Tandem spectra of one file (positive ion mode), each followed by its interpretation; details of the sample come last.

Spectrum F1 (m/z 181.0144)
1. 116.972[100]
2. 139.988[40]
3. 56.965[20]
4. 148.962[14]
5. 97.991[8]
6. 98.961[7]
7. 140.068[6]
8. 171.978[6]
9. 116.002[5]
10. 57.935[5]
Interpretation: Likely inorganic or metal-containing ion. Estimated probability 0.80. Elutes at 7.5 min.

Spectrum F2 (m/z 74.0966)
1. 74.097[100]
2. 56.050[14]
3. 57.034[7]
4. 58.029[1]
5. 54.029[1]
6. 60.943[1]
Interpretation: Composition C4H12N+; not identified further. A better scan would help confirm this. Elutes at 7.7 min.

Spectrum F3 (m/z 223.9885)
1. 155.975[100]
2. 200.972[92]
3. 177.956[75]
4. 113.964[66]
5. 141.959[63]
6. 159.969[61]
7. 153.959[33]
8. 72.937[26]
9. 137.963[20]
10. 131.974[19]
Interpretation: Likely inorganic or metal-containing ion. Estimated probability 0.80. Elutes at 7.7 min.

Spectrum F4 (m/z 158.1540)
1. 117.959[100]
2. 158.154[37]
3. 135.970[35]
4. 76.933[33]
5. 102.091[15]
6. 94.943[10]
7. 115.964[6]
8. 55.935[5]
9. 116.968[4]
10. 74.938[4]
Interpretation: Ion formula probably C9H20NO+. Much of the strong signal is not assigned to this ion. Elutes at 7.5 min.

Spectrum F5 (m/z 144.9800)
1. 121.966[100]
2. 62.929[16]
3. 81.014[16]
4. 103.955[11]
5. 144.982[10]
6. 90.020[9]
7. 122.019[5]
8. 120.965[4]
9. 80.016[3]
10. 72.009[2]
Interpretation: Likely inorganic or metal-containing ion. A better scan would help confirm this. Estimated probability 0.78. Elutes at 7.9 min.

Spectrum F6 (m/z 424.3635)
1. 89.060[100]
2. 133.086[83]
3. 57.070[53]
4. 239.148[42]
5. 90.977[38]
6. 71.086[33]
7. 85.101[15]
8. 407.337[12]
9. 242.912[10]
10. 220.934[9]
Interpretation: Tentatively Laureth-5, CCCCCCCCCCCCOCCOCCOCCOCCOCCO or a related isomer (C22H46O6, [M+NH4]+). Class: Organooxygen compounds. Estimated probability 0.66. Elutes at 7.6 min.
Structure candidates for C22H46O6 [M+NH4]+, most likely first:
- Laureth-5, CCCCCCCCCCCCOCCOCCOCCOCCOCCO, p=66%
- CCCCCC(C)CCCCCOCCOCCOCCOCCOCCO, p=7%
- CCCCCCCCC(C)CCOCCOCCOCCOCCOCCO, p=6%
- CCCCCCC(C)CCCCOCCOCCOCCOCCOCCO, p=3%
- not listed, p=18%
Assigned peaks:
- 407.337 C22H47O6+ (NH3 lost)
- 239.148 C10H23O6+
- 85.101 C6H13+
- 71.086 C5H11+
- 57.070 C4H9+

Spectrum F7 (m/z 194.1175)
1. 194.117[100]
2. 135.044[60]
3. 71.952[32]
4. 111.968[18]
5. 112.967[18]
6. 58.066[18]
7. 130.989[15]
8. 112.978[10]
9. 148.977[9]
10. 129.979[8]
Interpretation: C11H16NO2+; most likely C11H16NO2 as [M]+. No structure assigned. Elutes at 7.7 min.

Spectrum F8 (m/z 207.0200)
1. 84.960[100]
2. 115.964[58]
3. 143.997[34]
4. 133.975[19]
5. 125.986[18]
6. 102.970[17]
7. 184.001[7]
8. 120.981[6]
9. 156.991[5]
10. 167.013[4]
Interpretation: Likely inorganic or metal-containing ion. Estimated probability 0.80. Elutes at 7.6 min.

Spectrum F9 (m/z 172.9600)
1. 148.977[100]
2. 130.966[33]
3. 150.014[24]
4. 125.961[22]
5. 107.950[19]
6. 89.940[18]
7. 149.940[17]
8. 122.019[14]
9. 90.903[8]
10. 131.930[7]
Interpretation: Likely inorganic or metal-containing ion. Estimated probability 0.80. Elutes at 7.6 min.

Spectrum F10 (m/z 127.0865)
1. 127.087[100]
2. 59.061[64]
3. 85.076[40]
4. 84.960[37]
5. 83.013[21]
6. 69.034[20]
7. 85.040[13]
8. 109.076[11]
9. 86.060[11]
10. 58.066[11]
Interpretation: [M+H]+ of C6H10N2O; best candidate, uncertain: 2,4-dimethyl-4,5-dihydro-1H-pyrimidin-6-one, CC1=NC(C)CC(=O)N1. Estimated probability 0.62. Elutes at 7.6 min.
Structure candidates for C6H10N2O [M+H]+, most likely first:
- 2,4-dimethyl-4,5-dihydro-1H-pyrimidin-6-one, CC1=NC(C)CC(=O)N1, p=62%
- 2-methyl-1,4,5,6-tetrahydro-1,3-diazepin-7-one, CC1=NCCCC(=O)N1, p=4%
- not listed, p=34%
Assigned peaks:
- 127.087 C6H11N2O+ precursor
- 109.076 C6H9N2+ (H2O lost)
- 86.060 C4H8NO+ (C2H3N lost)
- 85.076 C4H9N2+ (C2H2O lost)
- 85.040 C3H5N2O+ (C3H6 lost)
- 69.034 C4H5O+ (C2H6N2 lost)
- 59.061 C2H7N2+ (C4H4O lost)
- 58.066 C3H8N+ (C3H3NO lost)

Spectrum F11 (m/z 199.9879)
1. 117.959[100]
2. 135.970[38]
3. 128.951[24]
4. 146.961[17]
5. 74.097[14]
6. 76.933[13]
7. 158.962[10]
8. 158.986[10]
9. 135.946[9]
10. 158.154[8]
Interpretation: Likely inorganic or metal-containing ion. Estimated probability 0.80. Elutes at 7.7 min.

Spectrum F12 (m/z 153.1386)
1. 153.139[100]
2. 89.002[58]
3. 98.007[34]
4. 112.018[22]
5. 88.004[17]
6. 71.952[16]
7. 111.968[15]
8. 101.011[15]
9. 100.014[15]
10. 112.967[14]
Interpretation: Ion formula probably C9H17N2+. This ion alone may not settle the call. Much of the strong signal is not assigned to this ion. Elutes at 7.7 min.

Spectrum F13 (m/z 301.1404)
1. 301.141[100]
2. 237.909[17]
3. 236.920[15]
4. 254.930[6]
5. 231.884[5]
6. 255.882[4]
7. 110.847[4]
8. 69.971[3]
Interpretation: Ion formula probably C16H22NaO4+. A better scan would help confirm this. Elutes at 7.6 min.

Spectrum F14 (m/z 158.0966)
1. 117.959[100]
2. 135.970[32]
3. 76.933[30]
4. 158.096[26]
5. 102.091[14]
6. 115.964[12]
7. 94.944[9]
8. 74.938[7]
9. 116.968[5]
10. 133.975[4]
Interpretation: Likely inorganic or metal-containing ion. Estimated probability 0.80. Elutes at 7.9 min.

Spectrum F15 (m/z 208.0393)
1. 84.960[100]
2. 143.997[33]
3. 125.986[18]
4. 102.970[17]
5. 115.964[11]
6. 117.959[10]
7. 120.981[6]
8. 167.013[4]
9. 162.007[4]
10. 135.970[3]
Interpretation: Reads as calcium adduct ion (CaC7H10N3O2+). Estimated probability 0.80. Elutes at 7.6 min.

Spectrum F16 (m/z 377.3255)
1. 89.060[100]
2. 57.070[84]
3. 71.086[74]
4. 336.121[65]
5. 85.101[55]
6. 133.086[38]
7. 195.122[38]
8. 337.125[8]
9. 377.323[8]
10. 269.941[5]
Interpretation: Tentatively 2-[2-[2-(2-tridecoxyethoxy)ethoxy]ethoxy]ethanol, CCCCCCCCCCCCCOCCOCCOCCOCCO or a related isomer (C21H44O5, [M+H]+). Class: Organooxygen compounds. Estimated probability 0.56. Elutes at 7.8 min.
Structure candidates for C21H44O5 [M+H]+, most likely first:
- 2-[2-[2-(2-tridecoxyethoxy)ethoxy]ethoxy]ethanol, CCCCCCCCCCCCCOCCOCCOCCOCCO, p=56%
- not listed, p=44%
Assigned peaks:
- 377.323 C21H45O5+ precursor
- 195.122 C8H19O5+
- 85.101 C6H13+
- 71.086 C5H11+
- 57.070 C4H9+

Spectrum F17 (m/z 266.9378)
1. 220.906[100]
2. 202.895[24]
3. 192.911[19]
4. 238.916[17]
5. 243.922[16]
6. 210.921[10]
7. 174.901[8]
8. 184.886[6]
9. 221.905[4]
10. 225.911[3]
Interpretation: Likely inorganic or metal-containing ion. Estimated probability 0.80. Elutes at 7.8 min.

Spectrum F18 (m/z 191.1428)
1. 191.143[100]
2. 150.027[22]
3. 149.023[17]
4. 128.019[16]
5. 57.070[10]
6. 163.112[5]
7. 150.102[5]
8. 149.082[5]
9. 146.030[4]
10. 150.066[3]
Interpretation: Ion formula probably C13H19O+. Possibly formed in the source. Elutes at 7.6 min.

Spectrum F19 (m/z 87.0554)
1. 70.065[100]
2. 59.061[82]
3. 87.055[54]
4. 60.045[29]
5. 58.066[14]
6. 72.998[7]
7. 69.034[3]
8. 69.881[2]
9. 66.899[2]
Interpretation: C3H7N2O+; most likely C3H6N2O as [M+H]+. No structure assigned. Elutes at 7.8 min.

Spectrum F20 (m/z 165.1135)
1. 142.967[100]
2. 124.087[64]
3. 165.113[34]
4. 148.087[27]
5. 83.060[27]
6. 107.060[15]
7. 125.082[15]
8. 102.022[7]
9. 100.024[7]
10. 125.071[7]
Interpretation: Composition C8H13N4+; not identified further. Estimated probability 0.91. Elutes at 7.8 min.
Assigned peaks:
- 165.113 C8H13N4+ precursor
- 148.087 C8H10N3+ (NH3 lost)
- 125.082 C5H9N4+ (C3H4 lost)
- 124.087 C6H10N3+ (C2H3N lost)
- 107.060 C6H7N2+ (C2H6N2 lost)
- 83.060 C4H7N2+ (C4H6N2 lost)

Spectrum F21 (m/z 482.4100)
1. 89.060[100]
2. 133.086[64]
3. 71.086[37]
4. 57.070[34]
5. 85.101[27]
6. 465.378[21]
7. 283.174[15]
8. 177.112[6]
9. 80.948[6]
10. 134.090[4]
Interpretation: Formula: undetermined. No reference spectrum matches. Elutes at 7.8 min.

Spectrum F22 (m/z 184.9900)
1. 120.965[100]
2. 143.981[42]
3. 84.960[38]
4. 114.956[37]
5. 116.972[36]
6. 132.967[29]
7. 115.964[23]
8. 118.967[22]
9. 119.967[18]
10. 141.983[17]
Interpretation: Likely inorganic or metal-containing ion. Estimated probability 0.80. Elutes at 7.7 min.

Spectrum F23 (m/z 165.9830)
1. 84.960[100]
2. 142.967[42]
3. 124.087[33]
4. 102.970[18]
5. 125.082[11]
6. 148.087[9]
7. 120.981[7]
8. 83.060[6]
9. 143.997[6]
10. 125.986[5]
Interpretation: Likely inorganic or metal-containing ion. Estimated probability 0.80. Elutes at 7.9 min.

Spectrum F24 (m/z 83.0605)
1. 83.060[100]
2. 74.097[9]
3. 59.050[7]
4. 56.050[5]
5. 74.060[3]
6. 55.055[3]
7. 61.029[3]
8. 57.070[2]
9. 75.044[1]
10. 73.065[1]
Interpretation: Ion formula probably C4H7N2+. Elutes at 7.7 min.

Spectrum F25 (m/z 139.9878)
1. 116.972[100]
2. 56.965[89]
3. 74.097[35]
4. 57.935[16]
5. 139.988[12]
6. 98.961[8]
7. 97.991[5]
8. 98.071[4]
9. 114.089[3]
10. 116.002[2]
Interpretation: Likely inorganic or metal-containing ion. Estimated probability 0.80. Elutes at 7.7 min.

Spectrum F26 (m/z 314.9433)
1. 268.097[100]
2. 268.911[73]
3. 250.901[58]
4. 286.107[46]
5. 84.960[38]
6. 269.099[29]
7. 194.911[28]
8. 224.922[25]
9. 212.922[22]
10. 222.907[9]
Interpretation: Likely inorganic or metal-containing ion. Estimated probability 0.80. Elutes at 7.7 min.

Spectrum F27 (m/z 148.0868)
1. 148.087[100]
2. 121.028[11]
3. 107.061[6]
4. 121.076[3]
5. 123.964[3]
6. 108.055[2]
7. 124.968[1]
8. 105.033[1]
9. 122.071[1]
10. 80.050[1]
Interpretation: Composition C8H10N3+; not identified further. Elutes at 7.6 min.

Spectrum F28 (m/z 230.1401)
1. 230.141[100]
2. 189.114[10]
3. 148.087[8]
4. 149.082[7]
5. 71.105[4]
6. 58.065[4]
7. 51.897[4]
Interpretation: Ion formula probably C12H16N5+. Estimated probability 0.68. Elutes at 7.7 min.
Assigned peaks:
- 230.141 C12H16N5+ precursor
- 189.114 C10H13N4+ (C2H3N lost)
- 149.082 C7H9N4+ (C5H7N lost)
- 148.087 C8H10N3+ (C4H6N2 lost)
- 58.065 C3H8N+

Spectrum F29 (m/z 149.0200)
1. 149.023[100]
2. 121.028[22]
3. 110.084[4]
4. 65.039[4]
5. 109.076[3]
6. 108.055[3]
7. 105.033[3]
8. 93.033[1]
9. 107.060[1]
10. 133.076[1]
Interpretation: Formula: undetermined. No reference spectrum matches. Elutes at 7.5 min.

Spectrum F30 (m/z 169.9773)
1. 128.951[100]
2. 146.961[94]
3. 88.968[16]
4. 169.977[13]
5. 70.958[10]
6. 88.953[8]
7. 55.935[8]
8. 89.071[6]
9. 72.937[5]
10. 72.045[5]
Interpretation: Likely inorganic or metal-containing ion. Estimated probability 0.80. Elutes at 7.9 min.

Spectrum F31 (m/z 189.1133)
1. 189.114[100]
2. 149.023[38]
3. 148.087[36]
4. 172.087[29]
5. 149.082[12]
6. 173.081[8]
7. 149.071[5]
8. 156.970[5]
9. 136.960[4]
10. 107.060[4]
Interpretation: Composition C10H13N4+; not identified further. Estimated probability 0.99. Elutes at 7.9 min.
Assigned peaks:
- 189.114 C10H13N4+ precursor
- 173.081 C9H9N4+ (CH4 lost)
- 172.087 C10H10N3+ (NH3 lost)
- 149.082 C7H9N4+ (C3H4 lost)
- 148.087 C8H10N3+ (C2H3N lost)
- 107.060 C6H7N2+ (C4H6N2 lost)

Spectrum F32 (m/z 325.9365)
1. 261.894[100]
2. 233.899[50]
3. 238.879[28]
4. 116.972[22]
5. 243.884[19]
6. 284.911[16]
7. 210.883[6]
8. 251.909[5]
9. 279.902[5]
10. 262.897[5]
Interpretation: Likely inorganic or metal-containing ion. Estimated probability 0.80. Elutes at 7.9 min.

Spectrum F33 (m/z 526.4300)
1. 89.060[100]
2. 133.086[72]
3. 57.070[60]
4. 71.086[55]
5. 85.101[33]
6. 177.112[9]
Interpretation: Tentatively CCCCCCCCCCCCCOCCOCCOCCOCCOCCOCCOCCO or a related isomer (C27H56O8, [M+NH4]+). Class: Organooxygen compounds. Estimated probability 0.70. Elutes at 7.8 min.
Structure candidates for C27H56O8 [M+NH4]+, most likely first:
- CCCCCCCCCCCCCOCCOCCOCCOCCOCCOCCOCCO, p=70%
- CC(C)CCCCCCCCCCOCCOCCOCCOCCOCCOCCOCCO, p=4%
- not listed, p=26%
Assigned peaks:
- 85.101 C6H13+
- 71.086 C5H11+
- 57.070 C4H9+

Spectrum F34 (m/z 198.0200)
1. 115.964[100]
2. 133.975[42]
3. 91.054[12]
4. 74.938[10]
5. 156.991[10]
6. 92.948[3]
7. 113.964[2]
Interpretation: Likely inorganic or metal-containing ion. Estimated probability 0.80. Elutes at 7.9 min.

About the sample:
Acquired on: Q Exactive
Study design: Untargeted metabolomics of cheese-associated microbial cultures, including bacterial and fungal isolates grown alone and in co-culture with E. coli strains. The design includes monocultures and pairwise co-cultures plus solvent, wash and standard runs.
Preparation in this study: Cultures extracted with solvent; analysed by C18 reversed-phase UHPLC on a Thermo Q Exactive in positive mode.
Run details: method: C18 RP-UHPLC positive, Q Exactive; run type: standard
Study: cheese cultures - Jan 2018
Keywords: cheese, bacteria, fungi, untargeted
MassIVE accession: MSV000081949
